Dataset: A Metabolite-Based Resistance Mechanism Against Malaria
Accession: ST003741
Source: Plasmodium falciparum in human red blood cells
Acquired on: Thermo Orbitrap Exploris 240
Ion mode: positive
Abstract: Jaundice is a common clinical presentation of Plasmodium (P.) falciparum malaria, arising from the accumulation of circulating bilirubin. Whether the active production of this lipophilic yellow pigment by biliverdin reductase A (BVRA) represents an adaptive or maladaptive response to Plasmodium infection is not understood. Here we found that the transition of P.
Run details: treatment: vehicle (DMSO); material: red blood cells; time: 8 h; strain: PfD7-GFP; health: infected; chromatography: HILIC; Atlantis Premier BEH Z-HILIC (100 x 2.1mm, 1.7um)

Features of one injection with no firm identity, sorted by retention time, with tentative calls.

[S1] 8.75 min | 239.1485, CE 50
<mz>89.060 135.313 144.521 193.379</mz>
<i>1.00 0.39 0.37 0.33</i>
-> Composition C10H23O6+; not identified further. This scan alone may not settle the call. Much of the strong signal is not assigned to this ion.

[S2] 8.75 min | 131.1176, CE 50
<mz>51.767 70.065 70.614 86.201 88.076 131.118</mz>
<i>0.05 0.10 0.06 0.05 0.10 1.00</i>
<ann>"" "C4H8N+" "" "" "C4H10NO+" "precursor"</ann>
-> C6H15N2O+; most likely C6H14N2O as [M+H]+. No structure assigned. This scan alone may not settle the call. Confidence 0.82.
Possible structures for C6H14N2O [M+H]+ (probability): 1-Piperazineethanol, OCCN1CCNCC1, p=23%; something else, p=77%

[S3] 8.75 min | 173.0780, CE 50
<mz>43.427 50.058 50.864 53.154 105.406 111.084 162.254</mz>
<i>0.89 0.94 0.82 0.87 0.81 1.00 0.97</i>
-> Composition C6H14NaO4+; not identified further. Another ion of the same compound would help confirm this. Much of the strong signal is not assigned to this ion.

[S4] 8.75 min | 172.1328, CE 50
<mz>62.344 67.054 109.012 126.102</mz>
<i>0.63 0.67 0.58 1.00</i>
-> Composition C9H18NO2+; not identified further. Much of the strong signal is not assigned to this ion. The spectrum may be mixed.

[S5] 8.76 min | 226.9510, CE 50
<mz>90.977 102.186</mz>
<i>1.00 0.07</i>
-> Reads as salt cluster ion (C3H3O6Na4+). This scan alone may not settle the call. Confidence 0.95.

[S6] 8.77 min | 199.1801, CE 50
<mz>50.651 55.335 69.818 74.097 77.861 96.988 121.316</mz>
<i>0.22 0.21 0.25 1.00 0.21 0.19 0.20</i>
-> Composition C11H23N2O+; not identified further. This scan alone may not settle the call. Much of the strong signal is not assigned to this ion.

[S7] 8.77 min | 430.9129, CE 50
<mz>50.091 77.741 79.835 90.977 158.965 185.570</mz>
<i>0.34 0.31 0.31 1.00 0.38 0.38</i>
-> Reads as salt cluster ion (C6H6O12Na7+). Confidence 0.91.

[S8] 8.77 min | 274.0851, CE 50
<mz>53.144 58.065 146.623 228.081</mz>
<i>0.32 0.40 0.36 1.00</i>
<ann>"" "C3H8N+" "" "C9H14N3O2S+"</ann>
-> Tentative composition C10H16N3O4S+. This scan alone may not settle the call. Confidence 0.73.
